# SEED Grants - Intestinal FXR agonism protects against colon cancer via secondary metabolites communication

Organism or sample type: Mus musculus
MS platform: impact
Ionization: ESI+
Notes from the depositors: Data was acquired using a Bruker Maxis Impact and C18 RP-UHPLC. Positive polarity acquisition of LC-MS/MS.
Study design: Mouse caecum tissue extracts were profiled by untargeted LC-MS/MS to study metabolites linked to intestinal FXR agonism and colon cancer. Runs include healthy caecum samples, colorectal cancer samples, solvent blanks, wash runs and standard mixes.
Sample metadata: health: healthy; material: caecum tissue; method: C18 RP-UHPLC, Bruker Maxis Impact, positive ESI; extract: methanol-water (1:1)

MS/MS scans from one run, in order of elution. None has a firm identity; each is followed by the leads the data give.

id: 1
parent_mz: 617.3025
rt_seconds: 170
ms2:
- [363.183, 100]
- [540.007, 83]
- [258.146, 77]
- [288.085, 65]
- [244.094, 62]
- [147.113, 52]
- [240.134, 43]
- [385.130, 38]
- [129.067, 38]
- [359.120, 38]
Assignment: By mass alone: 147.113 C6H15N2O2+, 129.067 C5H9N2O2+. No formula scored well. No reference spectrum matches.

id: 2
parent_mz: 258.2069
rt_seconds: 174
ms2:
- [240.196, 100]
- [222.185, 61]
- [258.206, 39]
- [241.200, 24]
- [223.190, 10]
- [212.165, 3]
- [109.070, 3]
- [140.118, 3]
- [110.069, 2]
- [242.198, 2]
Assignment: Ion formula C14H28NO3+; adduct and structure open. This scan alone may not settle the call. Estimated probability 0.96.
Fragment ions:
  m/z 258.206 precursor
  m/z 240.196 C14H26NO2+ (loss of H2O)
  m/z 222.185 C14H24NO+ (loss of 2 H2O)

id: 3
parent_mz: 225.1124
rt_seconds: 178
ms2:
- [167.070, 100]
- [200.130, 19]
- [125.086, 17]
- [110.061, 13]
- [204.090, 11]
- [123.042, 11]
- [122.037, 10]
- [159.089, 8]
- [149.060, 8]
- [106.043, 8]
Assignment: Likely formula C12H16O4 ([M+H]+, ion C12H17O4+). Estimated probability 0.76.
Chance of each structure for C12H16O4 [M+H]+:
  syringylacetone, COc1cc(CCC(C)=O)cc(OC)c1O, p=0.15
  CCOc1cc(C2OCC(C)O2)ccc1O, p=0.14
  other, p=0.71
Fragment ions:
  m/z 167.070 C9H11O3+ (loss of C3H6O)
  m/z 149.060 C9H9O2+ (loss of C3H8O2)
  m/z 122.037 C7H6O2+•

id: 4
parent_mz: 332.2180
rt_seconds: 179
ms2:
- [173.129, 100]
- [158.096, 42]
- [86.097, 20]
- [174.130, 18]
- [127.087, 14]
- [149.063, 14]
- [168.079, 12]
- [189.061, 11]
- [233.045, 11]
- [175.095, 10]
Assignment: Ion formula probably C15H30N3O5+. Estimated probability 0.52.
Chance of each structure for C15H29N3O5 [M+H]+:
  Ser-Leu-Leu, CC(C)CC(NC(=O)C(CC(C)C)NC(=O)C(N)CO)C(=O)O, p=0.12
  Thr-Val-Leu, CC(C)CC(NC(=O)C(NC(=O)C(N)C(C)O)C(C)C)C(=O)O, p=0.08
  Ser-Ile-Ile, CCC(C)C(NC(=O)C(NC(=O)C(N)CO)C(C)CC)C(=O)O, p=0.07
  Ser-Ile-Leu, CCC(C)C(NC(=O)C(N)CO)C(=O)NC(CC(C)C)C(=O)O, p=0.05
  Ser-Leu-Ile, CCC(C)C(NC(=O)C(CC(C)C)NC(=O)C(N)CO)C(=O)O, p=0.04
  other, p=0.64
Fragment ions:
  m/z 173.129 C8H17N2O2+
  m/z 168.079 C9H12O3+•
  m/z 158.096 C11H12N+
  m/z 127.087 C6H11N2O+
  m/z 86.097 C5H12N+

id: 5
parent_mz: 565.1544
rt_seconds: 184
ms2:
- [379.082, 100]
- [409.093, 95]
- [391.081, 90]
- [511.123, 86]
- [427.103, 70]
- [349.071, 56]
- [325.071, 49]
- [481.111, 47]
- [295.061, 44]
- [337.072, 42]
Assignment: Ion formula C26H29O14+; adduct and structure open.

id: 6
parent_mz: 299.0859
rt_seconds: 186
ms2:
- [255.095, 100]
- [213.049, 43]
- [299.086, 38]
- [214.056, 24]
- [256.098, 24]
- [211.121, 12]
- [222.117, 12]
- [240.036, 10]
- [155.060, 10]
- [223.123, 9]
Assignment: Ion formula probably C16H15N2O2S+. Estimated probability 0.72.
Fragment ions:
  m/z 299.086 precursor
  m/z 255.095 C15H15N2S+ (loss of CO2)
  m/z 240.036 C13H8N2OS+•
  m/z 223.123 C15H15N2+ (loss of CO2S)
  m/z 214.056 C12H10N2S+•
  m/z 155.060 C10H7N2+

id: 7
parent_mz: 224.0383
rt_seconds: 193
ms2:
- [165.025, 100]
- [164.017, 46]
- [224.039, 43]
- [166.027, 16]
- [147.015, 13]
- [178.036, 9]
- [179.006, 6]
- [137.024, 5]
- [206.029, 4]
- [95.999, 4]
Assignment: Likely formula C10H9NO3S ([M+H]+, ion C10H10NO3S+). This scan alone may not settle the call. Estimated probability 0.75.
Fragment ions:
  m/z 224.039 precursor
  m/z 165.025 C8H7NOS+•
  m/z 164.017 C8H6NOS+ (loss of C2H4O2)
  m/z 137.024 C7H5O3+ (loss of C3H5NS)

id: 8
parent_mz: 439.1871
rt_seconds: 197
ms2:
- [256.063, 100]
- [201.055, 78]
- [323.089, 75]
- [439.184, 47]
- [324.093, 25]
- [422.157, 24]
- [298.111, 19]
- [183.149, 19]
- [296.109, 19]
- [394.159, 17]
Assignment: Ion formula probably C24H27N2O6+. This scan alone may not settle the call.

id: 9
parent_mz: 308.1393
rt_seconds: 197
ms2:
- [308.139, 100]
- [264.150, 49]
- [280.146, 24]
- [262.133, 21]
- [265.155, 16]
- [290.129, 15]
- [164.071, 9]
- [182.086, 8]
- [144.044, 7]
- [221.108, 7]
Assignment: Likely formula C18H17N3O2 ([M+H]+, ion C18H18N3O2+). Estimated probability 0.82.
Fragment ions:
  m/z 308.139 precursor
  m/z 290.129 C18H16N3O+ (loss of H2O)
  m/z 264.150 C17H18N3+ (loss of CO2)
  m/z 221.108 C15H13N2+ (loss of C3H5NO2)
  m/z 164.071 C9H10NO2+
  m/z 144.044 C9H6NO+

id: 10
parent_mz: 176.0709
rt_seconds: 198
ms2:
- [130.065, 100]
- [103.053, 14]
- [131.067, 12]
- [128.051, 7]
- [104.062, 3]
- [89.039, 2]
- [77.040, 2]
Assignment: Losses from the precursor: CH2O2 to 130.065. Tentative formulas, best first: C10H10NO2+, score 0.92. Top candidate: [M+H]+ of C10H9NO2. If C10H10NO2+: fragment formulas: 130.065 C9H8N+, 103.053 C8H7+. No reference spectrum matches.

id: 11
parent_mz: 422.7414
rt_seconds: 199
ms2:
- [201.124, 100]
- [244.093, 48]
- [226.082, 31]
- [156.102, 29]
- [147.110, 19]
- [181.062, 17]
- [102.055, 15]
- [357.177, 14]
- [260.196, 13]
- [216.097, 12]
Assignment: By mass alone: 156.102 C8H14NO2+, 102.055 C4H8NO2+. No formula scored well. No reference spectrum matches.

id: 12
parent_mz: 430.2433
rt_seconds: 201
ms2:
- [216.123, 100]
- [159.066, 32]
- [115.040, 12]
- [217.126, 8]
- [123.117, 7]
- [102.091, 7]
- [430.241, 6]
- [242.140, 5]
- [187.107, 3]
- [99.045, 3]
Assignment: Likely COC(=O)CCC(=O)OCCN1C(C)(C)CC(OC(=O)CCC(=O)OC)CC1(C)C (C21H35NO8, [M+H]+). Likely class: Carboxylic acids and derivatives. Estimated probability 0.78.
Chance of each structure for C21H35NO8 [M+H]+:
  COC(=O)CCC(=O)OCCN1C(C)(C)CC(OC(=O)CCC(=O)OC)CC1(C)C, p=0.78
  other, p=0.22
Fragment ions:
  m/z 430.241 precursor
  m/z 216.123 C10H18NO4+
  m/z 159.066 C7H11O4+ from *CCOC(=O)CCC(=O)OC
  m/z 123.117 C9H15+
  m/z 102.091 C5H12NO+

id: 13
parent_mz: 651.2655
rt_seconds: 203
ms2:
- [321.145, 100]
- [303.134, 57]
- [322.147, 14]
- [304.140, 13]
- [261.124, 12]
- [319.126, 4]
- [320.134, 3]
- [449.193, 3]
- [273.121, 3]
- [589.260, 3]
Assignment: Ion formula probably C33H39N4O10+. Estimated probability 0.64.
Fragment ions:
  m/z 321.145 C16H21N2O5+
  m/z 319.126 C11H19N4O7+
  m/z 303.134 C16H19N2O4+
  m/z 261.124 C14H17N2O3+

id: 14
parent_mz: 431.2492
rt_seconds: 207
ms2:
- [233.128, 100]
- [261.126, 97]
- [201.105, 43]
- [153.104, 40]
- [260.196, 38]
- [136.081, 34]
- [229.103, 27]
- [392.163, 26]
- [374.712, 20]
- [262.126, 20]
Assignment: Ion formula probably C19H35N4O7+. The call may need more than this one scan.

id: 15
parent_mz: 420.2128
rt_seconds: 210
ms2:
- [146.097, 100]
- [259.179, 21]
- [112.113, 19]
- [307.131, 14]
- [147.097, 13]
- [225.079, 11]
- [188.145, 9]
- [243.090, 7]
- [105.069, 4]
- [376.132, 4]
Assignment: Ion formula probably C21H30N3O6+. Estimated probability 0.52.
Fragment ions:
  m/z 307.131 C18H17N3O2+•
  m/z 225.079 C14H11NO2+•
  m/z 146.097 C10H12N+
  m/z 112.113 C7H14N+

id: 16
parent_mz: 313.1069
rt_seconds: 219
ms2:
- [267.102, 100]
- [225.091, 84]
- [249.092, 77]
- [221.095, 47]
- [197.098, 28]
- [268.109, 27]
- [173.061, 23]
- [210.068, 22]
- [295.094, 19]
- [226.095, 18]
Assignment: Ion formula probably C18H17O5+. This scan alone may not settle the call. Estimated probability 0.90.
Fragment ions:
  m/z 268.109 C17H16O3+•
  m/z 267.102 C17H15O3+ (loss of CH2O2)
  m/z 249.092 C17H13O2+ (loss of CH2O2 + H2O)
  m/z 225.091 C15H13O2+ (loss of C3H4O3)
  m/z 221.095 C16H13O+ (loss of C2H4O4)
  m/z 210.068 C14H10O2+•

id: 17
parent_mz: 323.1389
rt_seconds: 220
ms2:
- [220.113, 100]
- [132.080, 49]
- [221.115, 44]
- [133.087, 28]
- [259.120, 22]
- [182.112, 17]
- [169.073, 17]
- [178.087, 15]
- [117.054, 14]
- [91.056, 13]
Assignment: Likely formula C19H18N2O3 ([M+H]+, ion C19H19N2O3+). Estimated probability 0.79.
Fragment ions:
  m/z 259.120 C15H17NO3+•
  m/z 220.113 C16H14N+
  m/z 178.087 C10H12NO2+
  m/z 169.073 C8H11NO3+•
  m/z 132.080 C9H10N+
  m/z 117.054 C5H9O3+

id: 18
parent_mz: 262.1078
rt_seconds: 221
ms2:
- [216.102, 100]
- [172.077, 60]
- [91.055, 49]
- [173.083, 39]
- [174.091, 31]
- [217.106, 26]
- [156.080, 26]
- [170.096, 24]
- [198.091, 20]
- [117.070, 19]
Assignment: Likely formula C14H15NO4 ([M+H]+, ion C14H16NO4+). Estimated probability 0.90.
Fragment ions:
  m/z 216.102 C13H14NO2+ (loss of CH2O2)
  m/z 198.091 C13H12NO+ (loss of CH2O2 + H2O)
  m/z 174.091 C11H12NO+ (loss of C3H4O3)
  m/z 173.083 C11H11NO+•
  m/z 172.077 C11H10NO+ (loss of C3H6O3)
  m/z 170.096 C12H12N+ (loss of C2H4O4)
  m/z 156.080 C11H10N+
  m/z 117.070 C9H9+
  m/z 91.055 C7H7+

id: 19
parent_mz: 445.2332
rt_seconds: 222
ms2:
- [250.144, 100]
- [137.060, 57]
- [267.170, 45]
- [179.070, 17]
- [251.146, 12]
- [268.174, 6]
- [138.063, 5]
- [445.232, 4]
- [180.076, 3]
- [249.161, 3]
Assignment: Tentatively JBIR-94, COc1cc(CCC(=O)NCCCCNC(=O)CCc2ccc(O)c(OC)c2)ccc1O (C24H32N2O6, [M+H]+). Likely class: Phenols. Estimated probability 0.67.
Chance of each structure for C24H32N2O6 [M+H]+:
  JBIR-94, COc1cc(CCC(=O)NCCCCNC(=O)CCc2ccc(O)c(OC)c2)ccc1O, p=0.67
  other, p=0.33
Fragment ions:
  m/z 445.232 precursor
  m/z 267.170 C14H23N2O3+
  m/z 250.144 C14H20NO3+
  m/z 179.070 C10H11O3+
  m/z 137.060 C8H9O2+

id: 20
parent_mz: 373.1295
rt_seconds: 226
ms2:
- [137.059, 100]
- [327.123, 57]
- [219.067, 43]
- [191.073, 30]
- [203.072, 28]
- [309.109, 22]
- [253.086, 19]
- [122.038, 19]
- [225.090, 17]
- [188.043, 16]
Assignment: Ion formula probably C20H21O7+. This scan alone may not settle the call.

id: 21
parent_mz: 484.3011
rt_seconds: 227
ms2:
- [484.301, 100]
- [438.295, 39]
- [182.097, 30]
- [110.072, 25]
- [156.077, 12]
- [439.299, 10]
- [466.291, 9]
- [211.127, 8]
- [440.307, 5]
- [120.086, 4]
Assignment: Losses from the precursor: H2O to 466.291, CH2O2 to 438.295. By mass alone: 156.077 C6H10N3O2+, 110.072 C5H8N3+. Often a marker: 110.072 (histidine immonium); isomers are possible. No formula scored well. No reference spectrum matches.

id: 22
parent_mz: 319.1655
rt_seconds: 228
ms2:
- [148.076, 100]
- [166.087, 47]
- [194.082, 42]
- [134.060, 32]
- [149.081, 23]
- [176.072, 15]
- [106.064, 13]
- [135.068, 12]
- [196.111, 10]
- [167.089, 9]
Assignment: Likely formula C17H22N2O4 ([M+H]+, ion C17H23N2O4+). Estimated probability 0.84.
Fragment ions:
  m/z 196.111 C14H14N+
  m/z 194.082 C10H12NO3+
  m/z 166.087 C9H12NO2+
  m/z 148.076 C9H10NO+
  m/z 135.068 C8H9NO+•
  m/z 134.060 C8H8NO+

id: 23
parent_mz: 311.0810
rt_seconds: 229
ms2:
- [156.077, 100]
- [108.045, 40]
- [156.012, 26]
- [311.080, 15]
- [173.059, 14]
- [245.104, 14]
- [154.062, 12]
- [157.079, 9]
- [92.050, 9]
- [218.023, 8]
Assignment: Likely Sulfadimethoxine, COc1cc(NS(=O)(=O)c2ccc(N)cc2)nc(OC)n1 (C12H14N4O4S, [M+H]+). Likely class: Benzene and substituted derivatives. Estimated probability 0.78.
Chance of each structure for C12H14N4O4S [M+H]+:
  Sulfadimethoxine, COc1cc(NS(=O)(=O)c2ccc(N)cc2)nc(OC)n1, p=0.78
  sulphamoprine, COc1cc(OC)nc(NS(=O)(=O)c2ccc(N)cc2)n1, p=0.09
  Sulfadoxine, COc1ncnc(NS(=O)(=O)c2ccc(N)cc2)c1OC, p=0.05
  other, p=0.08
Fragment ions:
  m/z 311.080 precursor
  m/z 245.104 C12H13N4O2+ (loss of H2O2S)
  m/z 218.023 C6H8N3O4S+ from *S(=O)(=O)Nc1cc(OC)nc(OC)n1
  m/z 173.059 C9H7N3O+•
  m/z 156.077 C6H10N3O2+ from *Nc1cc(OC)nc(OC)n1
  m/z 156.012 C6H6NO2S+ from *S(=O)(=O)c1ccc(N)cc1
  m/z 154.062 C6H8N3O2+ from *Nc1cc(OC)nc(OC)n1
  m/z 108.045 C6H6NO+
  m/z 92.050 C6H6N+ from *c1ccc(N)cc1

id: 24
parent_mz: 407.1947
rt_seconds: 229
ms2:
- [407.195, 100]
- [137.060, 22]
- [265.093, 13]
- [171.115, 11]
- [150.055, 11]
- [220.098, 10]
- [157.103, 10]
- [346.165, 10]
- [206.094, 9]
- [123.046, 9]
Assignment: Ion formula C22H28N2NaO4+; adduct and structure open. Another ion of the same compound would help confirm this.

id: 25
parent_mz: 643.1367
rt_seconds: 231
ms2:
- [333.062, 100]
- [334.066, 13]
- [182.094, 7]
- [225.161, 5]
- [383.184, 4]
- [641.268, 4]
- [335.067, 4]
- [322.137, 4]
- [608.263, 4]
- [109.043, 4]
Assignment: Ion formula probably C24H28N8NaO8S2+. Estimated probability 0.52.
Fragment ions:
  m/z 182.094 C11H13NNa+

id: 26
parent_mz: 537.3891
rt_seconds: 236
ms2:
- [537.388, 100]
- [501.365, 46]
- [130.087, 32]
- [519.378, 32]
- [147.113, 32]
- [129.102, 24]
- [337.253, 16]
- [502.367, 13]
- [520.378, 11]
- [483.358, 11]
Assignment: Likely formula C30H52N2O6 ([M+H]+, ion C30H53N2O6+). Likely class: Steroids and steroid derivatives. Estimated probability 0.94.
Fragment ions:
  m/z 537.388 precursor
  m/z 519.378 C30H51N2O5+ (loss of H2O)
  m/z 483.358 C30H47N2O3+ (loss of 3 H2O)
  m/z 147.113 C6H15N2O2+
  m/z 130.087 C6H12NO2+
  m/z 129.102 C6H13N2O+

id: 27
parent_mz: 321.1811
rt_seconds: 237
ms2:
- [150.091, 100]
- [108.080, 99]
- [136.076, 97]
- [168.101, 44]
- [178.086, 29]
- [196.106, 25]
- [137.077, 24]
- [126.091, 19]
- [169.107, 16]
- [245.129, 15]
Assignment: Likely formula C17H24N2O4 ([M+H]+, ion C17H25N2O4+). Estimated probability 0.80.
Fragment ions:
  m/z 245.129 C14H17N2O2+ (loss of C3H8O2)
  m/z 178.086 C10H12NO2+
  m/z 150.091 C9H12NO+
  m/z 136.076 C8H10NO+
  m/z 126.091 C7H12NO+
  m/z 108.080 C7H10N+

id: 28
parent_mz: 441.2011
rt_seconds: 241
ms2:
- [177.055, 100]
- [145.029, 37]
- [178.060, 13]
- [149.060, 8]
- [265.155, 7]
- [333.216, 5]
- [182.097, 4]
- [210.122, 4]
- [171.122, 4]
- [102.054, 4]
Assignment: Likely Diferuloyl putrescine, COc1cc(C=CC(=O)NCCCCNC(=O)C=Cc2ccc(O)c(OC)c2)ccc1O (C24H28N2O6, [M+H]+). Likely class: Cinnamic acids and derivatives. Estimated probability 0.79.
Chance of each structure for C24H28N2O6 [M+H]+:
  Diferuloyl putrescine, COc1cc(C=CC(=O)NCCCCNC(=O)C=Cc2ccc(O)c(OC)c2)ccc1O, p=0.79
  other, p=0.21
Fragment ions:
  m/z 265.155 C14H21N2O3+ from *NCCCCNC(=O)C=Cc1ccc(O)c(OC)c1
  m/z 182.097 C13H12N+
  m/z 177.055 C10H9O3+ feruloyl acylium
  m/z 149.060 C9H9O2+ from *C=Cc1ccc(O)c(OC)c1
  m/z 145.029 C9H5O2+

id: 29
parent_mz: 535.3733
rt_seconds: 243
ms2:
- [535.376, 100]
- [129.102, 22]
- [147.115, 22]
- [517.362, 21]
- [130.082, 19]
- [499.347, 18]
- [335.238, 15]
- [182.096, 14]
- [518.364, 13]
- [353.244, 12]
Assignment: Ion formula probably C30H51N2O6+.

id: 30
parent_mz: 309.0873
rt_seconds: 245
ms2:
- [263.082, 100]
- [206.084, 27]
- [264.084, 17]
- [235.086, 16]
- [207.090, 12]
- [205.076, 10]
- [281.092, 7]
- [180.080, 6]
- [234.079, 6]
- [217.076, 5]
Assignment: Likely Flazin, O=C(O)c1cc2c([nH]c3ccccc32)c(-c2ccc(CO)o2)n1 (C17H12N2O4, [M+H]+). Likely class: Harmala alkaloids. Estimated probability 0.81.
Chance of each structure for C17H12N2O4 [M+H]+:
  Flazin, O=C(O)c1cc2c([nH]c3ccccc32)c(-c2ccc(CO)o2)n1, p=0.81
  other, p=0.19
Fragment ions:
  m/z 281.092 C16H13N2O3+ (loss of CO)
  m/z 263.082 C16H11N2O2+ (loss of CH2O2)
  m/z 217.076 C15H9N2+ (loss of C2H4O4)
  m/z 206.084 C14H10N2+•
  m/z 205.076 C14H9N2+
  m/z 180.080 C13H10N+

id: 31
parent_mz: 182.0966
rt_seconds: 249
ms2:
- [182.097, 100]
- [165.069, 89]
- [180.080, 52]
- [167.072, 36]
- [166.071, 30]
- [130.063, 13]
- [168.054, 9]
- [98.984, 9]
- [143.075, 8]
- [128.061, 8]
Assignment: Ion formula C13H12N+; adduct and structure open. May be an in-source fragment.

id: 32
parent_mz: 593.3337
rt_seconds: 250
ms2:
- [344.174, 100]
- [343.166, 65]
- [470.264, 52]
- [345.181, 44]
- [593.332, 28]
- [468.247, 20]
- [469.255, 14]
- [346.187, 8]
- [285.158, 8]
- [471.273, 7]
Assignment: Likely formula C33H44N4O6 ([M+H]+, ion C33H45N4O6+). Likely class: Tetrapyrroles and derivatives. Estimated probability 0.86.
Chance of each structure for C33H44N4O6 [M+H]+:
  CCC1=C(C)C(=O)NC1CC1=NC(=Cc2[nH]c(CC3NC(=O)C(CC)C3C)c(C)c2CCC(=O)O)C(CCC(=O)O)=C1C (in silico), p=0.12
  CCC=C(C)C(Cc1[nH]c(C=C2N=C(CC3NC(=O)C(C)=C3CC)C(C)=C2CCC(=O)O)c(CCC(=O)O)c1C)NC=O, p=0.04
  other, p=0.84
Fragment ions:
  m/z 593.332 precursor
  m/z 470.264 C26H36N3O5+
  m/z 345.181 C19H25N2O4+
  m/z 344.174 C19H24N2O4+•
  m/z 343.166 C19H23N2O4+

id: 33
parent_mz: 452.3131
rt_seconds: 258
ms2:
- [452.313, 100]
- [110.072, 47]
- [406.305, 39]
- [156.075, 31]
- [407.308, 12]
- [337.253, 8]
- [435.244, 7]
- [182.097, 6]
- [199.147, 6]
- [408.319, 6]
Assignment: Ion formula C24H42N3O5+; adduct and structure open. This scan alone may not settle the call.

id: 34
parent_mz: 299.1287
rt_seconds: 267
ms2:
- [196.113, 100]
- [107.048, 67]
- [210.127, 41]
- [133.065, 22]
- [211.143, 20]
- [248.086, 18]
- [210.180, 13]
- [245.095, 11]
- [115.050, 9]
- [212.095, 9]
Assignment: Ion formula C18H19O4+; adduct and structure open. This scan alone may not settle the call. Much of the strong signal is not assigned to this ion.
